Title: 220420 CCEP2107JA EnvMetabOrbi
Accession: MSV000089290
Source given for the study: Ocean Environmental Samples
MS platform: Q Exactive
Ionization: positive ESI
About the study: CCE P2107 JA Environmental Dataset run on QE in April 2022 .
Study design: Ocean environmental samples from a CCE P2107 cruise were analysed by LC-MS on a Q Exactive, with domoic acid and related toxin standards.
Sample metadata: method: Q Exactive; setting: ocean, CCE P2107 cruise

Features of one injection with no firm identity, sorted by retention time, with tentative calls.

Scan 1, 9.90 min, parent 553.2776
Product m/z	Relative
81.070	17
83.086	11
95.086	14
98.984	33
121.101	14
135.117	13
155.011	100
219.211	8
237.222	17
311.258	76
Tentatively the lipid LPI 16:1 (C25H47O12P, [M+H-H2O]+). Estimated probability 0.68.
Annotated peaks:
  81.070 C6H9+
  83.086 C6H11+
  95.086 C7H11+
  98.984 H4O4P+
  135.117 C10H15+
  155.011 C3H8O5P+
  219.211 C16H27+
  237.222 C16H29O+
  311.258 C19H35O3+

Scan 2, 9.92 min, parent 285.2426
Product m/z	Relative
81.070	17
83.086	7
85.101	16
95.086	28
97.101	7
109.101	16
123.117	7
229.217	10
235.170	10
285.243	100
Tentatively the lipid MG 14:0 (C17H34O4, [M+H-H2O]+). Estimated probability 0.66.
Annotated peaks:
  81.070 C6H9+
  83.086 C6H11+
  85.101 C6H13+
  95.086 C7H11+
  97.101 C7H13+
  109.101 C8H13+
  123.117 C9H15+
  229.217 C14H29O2+ loss of C3H4O
  285.243 C17H33O3+ (precursor)

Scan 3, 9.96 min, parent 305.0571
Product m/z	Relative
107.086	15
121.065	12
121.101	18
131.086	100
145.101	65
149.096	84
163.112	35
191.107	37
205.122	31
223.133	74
Ion C13H20BrO3+, likely [M+H]+ of C13H19BrO3; structure open. What was isolated is the M+2 isotope of that ion. Estimated probability 0.71.

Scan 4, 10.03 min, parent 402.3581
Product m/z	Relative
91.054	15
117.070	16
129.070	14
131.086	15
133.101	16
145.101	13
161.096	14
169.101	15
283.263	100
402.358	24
Candidate ion formulas, none certain: C23H48NO4+ (100% of fragment height). The first would be C23H44O4 as [M+NH4]+. Under C23H48NO4+: assigned ions: 283.263 C18H35O2+, 161.096 C11H13O+, 131.086 C10H11+, 129.070 C10H9+, 117.070 C9H9+, 91.054 C7H7+. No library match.

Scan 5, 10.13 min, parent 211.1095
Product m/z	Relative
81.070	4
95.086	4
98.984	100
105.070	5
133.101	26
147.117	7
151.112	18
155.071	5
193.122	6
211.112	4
Ion C8H20O4P+, likely [M+H]+ of C8H19O4P; structure open. Estimated probability 0.75.
Ranked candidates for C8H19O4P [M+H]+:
  36% Di-n-butyl phosphate, CCCCOP(=O)(O)OCCCC
  64% other
Annotated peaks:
  81.070 C6H9+
  95.086 C7H11+
  98.984 H4O4P+
  105.070 C8H9+

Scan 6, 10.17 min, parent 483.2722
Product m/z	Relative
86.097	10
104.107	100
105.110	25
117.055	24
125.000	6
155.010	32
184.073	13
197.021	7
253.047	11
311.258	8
Composition C22H44O9P+; not identified further. Much of the strong signal is not assigned to this ion.

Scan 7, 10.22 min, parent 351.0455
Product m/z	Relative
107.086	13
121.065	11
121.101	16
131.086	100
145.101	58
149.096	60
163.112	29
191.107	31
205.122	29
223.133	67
Low-mass fragments fit 149.096 C10H13O+, 131.086 C10H11+, 121.065 C8H9O+, 107.086 C8H11+. Formula: undetermined. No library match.

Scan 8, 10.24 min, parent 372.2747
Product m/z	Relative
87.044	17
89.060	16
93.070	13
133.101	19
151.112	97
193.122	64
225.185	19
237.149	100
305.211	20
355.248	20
Ion C20H38NO5+, likely [M+NH4]+ of C20H34O5; structure open. Estimated probability 0.98.
Ranked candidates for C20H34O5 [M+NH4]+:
  15% CCC=CCC1C(=O)CCC1CC(=O)OCCOCCOCCCC (in silico)
  85% other
Annotated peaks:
  87.044 C4H7O2+
  93.070 C7H9+
  151.112 C10H15O+
  193.122 C12H17O2+
  225.185 C14H25O2+
  305.211 C19H29O3+ loss of CH9NO2
  355.248 C20H35O5+ loss of NH3

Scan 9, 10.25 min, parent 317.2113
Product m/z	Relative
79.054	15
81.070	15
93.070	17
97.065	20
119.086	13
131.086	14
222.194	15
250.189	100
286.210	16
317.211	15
Ion C20H29O3+, likely [M+H]+ of C20H28O3; structure open. Estimated probability 0.83.
Ranked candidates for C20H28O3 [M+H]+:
  8% CCC=CC=COC=CC=CCC=CCC=CCCCC(=O)O
  3% C=CC1(C)CC2CCC3C(C)(C(=O)O)CCCC3(C)C2=CC1=O
  89% other
Annotated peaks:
  79.054 C6H7+
  81.070 C6H9+
  93.070 C7H9+
  97.065 C6H9O+
  119.086 C9H11+
  131.086 C10H11+
  317.211 C20H29O3+ (precursor)

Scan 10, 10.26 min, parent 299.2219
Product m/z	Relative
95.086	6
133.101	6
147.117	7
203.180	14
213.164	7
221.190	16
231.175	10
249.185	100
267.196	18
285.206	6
Tentatively the lipid FA 16:2;O2 methyl ester (C17H30O4, [M+H]+). Estimated probability 0.55.
Annotated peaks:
  95.086 C7H11+
  147.117 C11H15+
  203.180 C15H23+ loss of C2H8O4
  213.164 C16H21+ loss of CH10O4
  221.190 C15H25O+ loss of C2H6O3
  231.175 C16H23O+ loss of CH8O3
  249.185 C16H25O2+ loss of CH6O2
  267.196 C16H27O3+ loss of CH4O
  285.206 C16H29O4+ loss of CH2

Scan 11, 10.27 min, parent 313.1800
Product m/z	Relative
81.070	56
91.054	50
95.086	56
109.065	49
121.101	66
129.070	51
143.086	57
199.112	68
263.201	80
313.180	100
Ion formula probably C20H25O3+. Estimated probability 0.89.
Annotated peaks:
  81.070 C6H9+
  91.054 C7H7+
  95.086 C7H11+
  109.065 C7H9O+
  129.070 C10H9+
  143.086 C11H11+
  199.112 C14H15O+
  313.180 C20H25O3+ (precursor)

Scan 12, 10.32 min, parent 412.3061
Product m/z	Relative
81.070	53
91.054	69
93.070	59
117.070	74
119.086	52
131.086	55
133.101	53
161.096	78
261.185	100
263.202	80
Ion formula probably C23H42NO5+. Estimated probability 0.53.
Annotated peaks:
  81.070 C6H9+
  91.054 C7H7+
  93.070 C7H9+
  117.070 C9H9+
  119.086 C9H11+
  131.086 C10H11+
  161.096 C11H13O+
  263.202 C17H27O2+

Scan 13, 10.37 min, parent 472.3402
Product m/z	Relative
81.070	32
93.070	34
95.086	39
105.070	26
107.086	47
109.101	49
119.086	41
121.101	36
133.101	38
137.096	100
Low-mass fragments fit 137.096 C9H13O+, 119.086 C9H11+, 109.101 C8H13+, 107.086 C8H11+, 105.070 C8H9+, 95.086 C7H11+, 93.070 C7H9+, 81.070 C6H9+. Formula: undetermined. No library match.

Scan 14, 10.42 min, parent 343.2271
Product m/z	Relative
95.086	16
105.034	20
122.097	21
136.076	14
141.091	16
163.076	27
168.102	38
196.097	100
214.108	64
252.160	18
Composition C22H31O3+; not identified further. A better scan would help confirm this. Much of the strong signal is not assigned to this ion.

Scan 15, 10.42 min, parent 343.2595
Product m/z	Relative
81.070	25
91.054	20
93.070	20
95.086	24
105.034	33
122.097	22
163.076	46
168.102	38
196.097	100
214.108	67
Ion formula probably C18H35N2O4+. This ion alone may not settle the call. Estimated probability 0.61.
Annotated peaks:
  81.070 C6H9+
  91.054 C7H7+
  93.070 C7H9+
  95.086 C7H11+
  105.034 C7H5O+
  122.097 C8H12N+
  163.076 C10H11O2+
  168.102 C9H14NO2+
  214.108 C10H16NO4+

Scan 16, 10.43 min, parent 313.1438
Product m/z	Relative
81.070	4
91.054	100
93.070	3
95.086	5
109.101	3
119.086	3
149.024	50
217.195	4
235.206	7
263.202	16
[M+H]+ of C19H20O4; a weak lead is Benzyl butyl phthalate, CCCCOC(=O)c1ccccc1C(=O)OCc1ccccc1 or something close to it. Estimated probability 0.65.
Ranked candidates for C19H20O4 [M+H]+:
  13% Benzyl butyl phthalate, CCCCOC(=O)c1ccccc1C(=O)OCc1ccccc1
  87% other
Annotated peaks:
  81.070 C6H9+
  91.054 C7H7+
  95.086 C7H11+
  149.024 C8H5O3+

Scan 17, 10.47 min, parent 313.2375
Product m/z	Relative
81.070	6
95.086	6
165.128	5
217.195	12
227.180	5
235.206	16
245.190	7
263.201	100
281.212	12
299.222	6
Tentatively the lipid FA 17:2;O2 methyl ester (C18H32O4, [M+H]+). Estimated probability 0.54.
Annotated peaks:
  81.070 C6H9+
  95.086 C7H11+
  165.128 C11H17O+
  217.195 C16H25+ loss of C2H8O4
  227.180 C17H23+ loss of CH10O4
  235.206 C16H27O+ loss of C2H6O3
  245.190 C17H25O+ loss of CH8O3
  263.201 C17H27O2+ loss of CH6O2
  281.212 C17H29O3+ loss of CH4O
  299.222 C17H31O4+ loss of CH2

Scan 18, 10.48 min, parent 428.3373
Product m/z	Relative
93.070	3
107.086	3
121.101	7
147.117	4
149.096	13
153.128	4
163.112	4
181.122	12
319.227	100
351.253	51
Ion formula probably C24H46NO5+. The call may need more than this one scan. Much of the strong signal is not assigned to this ion.

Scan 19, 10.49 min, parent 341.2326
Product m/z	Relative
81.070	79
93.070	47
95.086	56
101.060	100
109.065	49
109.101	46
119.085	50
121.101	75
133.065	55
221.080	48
Ion formula probably C19H33O5+. Estimated probability 0.55.
Annotated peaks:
  81.070 C6H9+
  93.070 C7H9+
  95.086 C7H11+
  101.060 C5H9O2+
  109.065 C7H9O+
  109.101 C8H13+
  119.085 C9H11+
  133.065 C9H9O+

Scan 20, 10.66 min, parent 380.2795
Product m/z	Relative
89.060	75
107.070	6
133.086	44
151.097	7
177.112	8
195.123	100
Ion C22H38NO4+, likely [M+NH4]+ of C22H34O4; structure open. Estimated probability 0.91.
Annotated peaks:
  107.070 C4H11O3+
  151.097 C6H15O4+

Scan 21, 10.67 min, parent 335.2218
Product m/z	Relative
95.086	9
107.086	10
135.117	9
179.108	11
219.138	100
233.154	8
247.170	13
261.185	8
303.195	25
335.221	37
Ion C20H31O4+, likely [M+H]+ of C20H30O4; structure open. Estimated probability 0.83.
Annotated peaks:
  95.086 C7H11+
  107.086 C8H11+
  135.117 C10H15+
  179.108 C11H15O2+
  219.138 C14H19O2+
  233.154 C15H21O2+
  247.170 C16H23O2+ loss of C4H8O2
  261.185 C17H25O2+ loss of C3H6O2
  303.195 C19H27O3+ loss of CH4O
  335.221 C20H31O4+ (precursor)

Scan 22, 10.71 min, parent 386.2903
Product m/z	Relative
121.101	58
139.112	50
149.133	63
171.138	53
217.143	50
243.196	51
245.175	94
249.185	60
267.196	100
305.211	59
Ion formula probably C21H40NO5+. Estimated probability 0.72.
Annotated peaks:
  139.112 C9H15O+
  149.133 C11H17+
  171.138 C10H19O2+
  217.143 C11H21O4+
  243.196 C14H27O3+
  245.175 C13H25O4+
  267.196 C16H27O3+
  305.211 C19H29O3+ loss of C2H11NO2

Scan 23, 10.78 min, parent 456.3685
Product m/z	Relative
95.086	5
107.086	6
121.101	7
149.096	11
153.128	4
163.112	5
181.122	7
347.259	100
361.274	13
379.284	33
Candidate ion formulas, none certain: C26H50NO5+ (79% of fragment height). Under C26H50NO5+: fragment formulas: 379.284 C23H39O4+, 361.274 C23H37O3+, 181.122 C11H17O2+, 163.112 C11H15O+, 153.128 C10H17O+, 149.096 C10H13O+, 107.086 C8H11+, 95.086 C7H11+. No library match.

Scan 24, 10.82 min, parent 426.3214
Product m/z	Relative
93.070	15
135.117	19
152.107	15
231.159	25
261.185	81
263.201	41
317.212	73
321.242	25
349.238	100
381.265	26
Ion formula probably C24H44NO5+. Estimated probability 0.65.
Annotated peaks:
  93.070 C7H9+
  135.117 C10H15+
  152.107 C9H14NO+
  231.159 C12H23O4+
  263.201 C17H27O2+
  321.242 C20H33O3+
  349.238 C21H33O4+ loss of C3H11NO
  381.265 C22H37O5+ loss of C2H7N

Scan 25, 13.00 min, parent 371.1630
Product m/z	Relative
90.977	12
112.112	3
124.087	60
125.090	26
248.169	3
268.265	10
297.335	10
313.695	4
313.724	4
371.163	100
Low-mass fragments fit 124.087 C6H10N3+, 112.112 C7H14N+. Formula: undetermined. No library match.

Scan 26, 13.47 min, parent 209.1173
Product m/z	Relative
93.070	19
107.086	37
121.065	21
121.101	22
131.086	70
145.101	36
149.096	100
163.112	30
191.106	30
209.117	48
[M+H-H2O]+ of C12H18O4; a weak lead is 12-hydroxyjasmonic acid, O=C(O)CC1CCC(=O)C1CC=CCCO or something close to it. Estimated probability 0.65.
Ranked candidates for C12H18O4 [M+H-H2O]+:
  11% 12-hydroxyjasmonic acid, O=C(O)CC1CCC(=O)C1CC=CCCO
  6% 4'-hydroxyjasmonic acid, CC(O)C=CCC1C(=O)CCC1CC(=O)O
  83% other
Annotated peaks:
  93.070 C7H9+
  107.086 C8H11+
  121.065 C8H9O+ loss of C4H8O2
  131.086 C10H11+ loss of C2H6O3
  149.096 C10H13O+ loss of C2H4O2
  163.112 C11H15O+ loss of CH2O2
  191.106 C12H15O2+ loss of H2O
  209.117 C12H17O3+ (precursor)

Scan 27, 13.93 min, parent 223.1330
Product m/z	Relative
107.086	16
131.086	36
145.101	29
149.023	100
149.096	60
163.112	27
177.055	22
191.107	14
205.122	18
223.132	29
Composition C13H19O3+; not identified further. Estimated probability 1.00.
Annotated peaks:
  107.086 C8H11+
  131.086 C10H11+ loss of C3H8O3
  149.096 C10H13O+ loss of C3H6O2
  163.112 C11H15O+ loss of C2H4O2
  191.107 C12H15O2+ loss of CH4O
  205.122 C13H17O2+ loss of H2O
  223.132 C13H19O3+ (precursor)

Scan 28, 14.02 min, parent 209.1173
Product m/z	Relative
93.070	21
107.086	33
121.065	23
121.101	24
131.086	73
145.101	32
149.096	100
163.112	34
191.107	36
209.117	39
[M+H-H2O]+ of C12H18O4; a weak lead is 12-hydroxyjasmonic acid, O=C(O)CC1CCC(=O)C1CC=CCCO or something close to it. Estimated probability 0.65.
Ranked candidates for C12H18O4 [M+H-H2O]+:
  11% 12-hydroxyjasmonic acid, O=C(O)CC1CCC(=O)C1CC=CCCO
  6% 4'-hydroxyjasmonic acid, CC(O)C=CCC1C(=O)CCC1CC(=O)O
  83% other
Annotated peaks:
  93.070 C7H9+
  107.086 C8H11+
  121.065 C8H9O+ loss of C4H8O2
  131.086 C10H11+ loss of C2H6O3
  149.096 C10H13O+ loss of C2H4O2
  163.112 C11H15O+ loss of CH2O2
  191.107 C12H15O2+ loss of H2O
  209.117 C12H17O3+ (precursor)

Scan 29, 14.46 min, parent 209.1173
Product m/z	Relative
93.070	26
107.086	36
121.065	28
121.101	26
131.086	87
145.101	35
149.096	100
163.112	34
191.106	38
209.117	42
[M+H-H2O]+ of C12H18O4; a weak lead is 12-hydroxyjasmonic acid, O=C(O)CC1CCC(=O)C1CC=CCCO or something close to it. Estimated probability 0.65.
Ranked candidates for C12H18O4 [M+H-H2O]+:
  11% 12-hydroxyjasmonic acid, O=C(O)CC1CCC(=O)C1CC=CCCO
  6% 4'-hydroxyjasmonic acid, CC(O)C=CCC1C(=O)CCC1CC(=O)O
  83% other
Annotated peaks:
  93.070 C7H9+
  107.086 C8H11+
  121.065 C8H9O+ loss of C4H8O2
  131.086 C10H11+ loss of C2H6O3
  149.096 C10H13O+ loss of C2H4O2
  163.112 C11H15O+ loss of CH2O2
  191.106 C12H15O2+ loss of H2O
  209.117 C12H17O3+ (precursor)
